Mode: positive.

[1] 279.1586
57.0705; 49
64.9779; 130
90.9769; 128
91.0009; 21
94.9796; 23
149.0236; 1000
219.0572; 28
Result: [M+H]+ of C16H22O4; probably Dibutyl phthalate, CCCCOC(=O)c1ccccc1C(=O)OCCCC or a near isomer. Class: Benzene and substituted derivatives. (p = 0.79). RT 9.0 min.
Peaks:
- 149.0236 = C8H5O3+
- 57.0705 = C4H9+
Structure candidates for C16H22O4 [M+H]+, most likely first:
- Dibutyl phthalate, CCCCOC(=O)c1ccccc1C(=O)OCCCC 79%
- Diisobutyl phthalate, CC(C)COC(=O)c1ccccc1C(=O)OCC(C)C 6%
- none of these 15%

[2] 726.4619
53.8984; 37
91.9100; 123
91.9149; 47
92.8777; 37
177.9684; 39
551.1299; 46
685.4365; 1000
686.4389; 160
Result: Formula candidates: C35H68NO14+ 0.11. RT 10.6 min.

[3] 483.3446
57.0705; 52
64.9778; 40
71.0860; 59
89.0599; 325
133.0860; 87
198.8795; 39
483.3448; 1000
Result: C29H48NaO4+; most likely C29H48O4 as [M+Na]+. No structure assigned. This ion alone may not settle the call. (p = 0.74). RT 7.1 min.
Peaks:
- 483.3448 = C29H48NaO4+ (precursor)
- 71.0860 = C5H11+
- 57.0705 = C4H9+

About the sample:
Sample origin: Rattus norvegicus
Acquired on: Q Exactive
Preparation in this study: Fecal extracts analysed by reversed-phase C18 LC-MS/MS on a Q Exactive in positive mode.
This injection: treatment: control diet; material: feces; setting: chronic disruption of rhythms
Study: ONR Primary - Rat - fecal
